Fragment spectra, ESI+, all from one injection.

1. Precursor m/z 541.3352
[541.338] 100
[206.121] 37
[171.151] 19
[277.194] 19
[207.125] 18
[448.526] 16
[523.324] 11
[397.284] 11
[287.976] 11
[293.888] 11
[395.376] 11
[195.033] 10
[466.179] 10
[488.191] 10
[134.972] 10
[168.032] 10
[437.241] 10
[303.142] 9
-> Ion formula probably C30H45N4O5+. This scan alone may not settle the call. RT 2.7 min.

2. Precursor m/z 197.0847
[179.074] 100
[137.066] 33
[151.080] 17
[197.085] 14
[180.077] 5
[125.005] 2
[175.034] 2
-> Losses from the precursor: H2O to 179.074, CH2O2 to 151.080. RT 2.6 min.

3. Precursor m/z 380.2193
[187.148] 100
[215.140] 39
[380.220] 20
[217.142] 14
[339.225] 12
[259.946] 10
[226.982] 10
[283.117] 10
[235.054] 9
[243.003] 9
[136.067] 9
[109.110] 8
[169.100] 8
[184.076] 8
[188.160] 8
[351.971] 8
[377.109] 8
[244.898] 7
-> C19H30N3O5+; most likely C19H29N3O5 as [M+H]+. No structure assigned. This scan alone may not settle the call. RT 2.6 min.
Peak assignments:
  m/z 380.220 C19H30N3O5+ precursor
  m/z 215.140 C10H19N2O3+ loss of C9H11NO2
  m/z 187.148 C14H19+ loss of C5H11N3O5
  m/z 184.076 C12H10NO+ loss of C7H20N2O4
Chance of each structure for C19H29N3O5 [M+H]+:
  0.14 Thr-Ile-Phe, CCC(C)C(NC(=O)C(N)C(C)O)C(=O)NC(Cc1ccccc1)C(=O)O
  0.06 Thr-Leu-Phe, CC(C)CC(NC(=O)C(N)C(C)O)C(=O)NC(Cc1ccccc1)C(=O)O
  0.03 Ile-Thr-Phe, CCC(C)C(N)C(=O)NC(C(=O)NC(Cc1ccccc1)C(=O)O)C(C)O
  0.77 other

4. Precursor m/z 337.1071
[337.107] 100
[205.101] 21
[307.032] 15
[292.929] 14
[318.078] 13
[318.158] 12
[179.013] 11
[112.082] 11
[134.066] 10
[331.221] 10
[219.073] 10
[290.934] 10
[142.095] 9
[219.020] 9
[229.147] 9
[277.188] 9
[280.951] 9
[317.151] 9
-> Ion formula probably C18H18NaO5+. Another ion of the same compound would help confirm this. RT 2.7 min.

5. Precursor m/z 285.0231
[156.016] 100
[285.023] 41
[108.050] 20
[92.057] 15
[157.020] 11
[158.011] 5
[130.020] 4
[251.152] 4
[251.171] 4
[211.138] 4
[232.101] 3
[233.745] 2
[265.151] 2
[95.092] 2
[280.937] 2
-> The ion is C10H10ClN4O2S+. This scan alone may not settle the call. Much of the strong signal is not assigned to this ion. RT 2.5 min.

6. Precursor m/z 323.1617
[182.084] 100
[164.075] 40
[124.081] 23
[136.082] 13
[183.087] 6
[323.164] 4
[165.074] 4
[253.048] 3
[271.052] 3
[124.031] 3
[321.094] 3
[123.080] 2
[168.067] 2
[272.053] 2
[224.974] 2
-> Ion formula probably C16H23N2O5+. This scan alone may not settle the call. Much of the strong signal is not assigned to this ion. RT 2.6 min.

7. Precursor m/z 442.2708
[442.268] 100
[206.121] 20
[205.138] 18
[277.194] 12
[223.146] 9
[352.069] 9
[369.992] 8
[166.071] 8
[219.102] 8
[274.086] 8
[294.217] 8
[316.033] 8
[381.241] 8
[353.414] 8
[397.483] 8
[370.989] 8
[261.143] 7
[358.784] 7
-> Ion formula probably C25H36N3O4+. This scan alone may not settle the call. RT 2.6 min.

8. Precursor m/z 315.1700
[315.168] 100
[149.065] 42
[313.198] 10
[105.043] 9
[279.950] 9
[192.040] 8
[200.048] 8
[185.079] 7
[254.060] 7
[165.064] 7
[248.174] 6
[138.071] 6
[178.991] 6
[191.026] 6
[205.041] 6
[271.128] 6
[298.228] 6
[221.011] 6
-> Ion formula probably C18H23N2O3+. RT 2.6 min.

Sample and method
Source: Homo sapiens
Mass spectrometer: impact
Material: feces
Clinical group: healthy
Method: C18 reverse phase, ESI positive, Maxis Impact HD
Time: day 12
Extract: ethanol-water (9:1)
Title: Malawi Legume Study
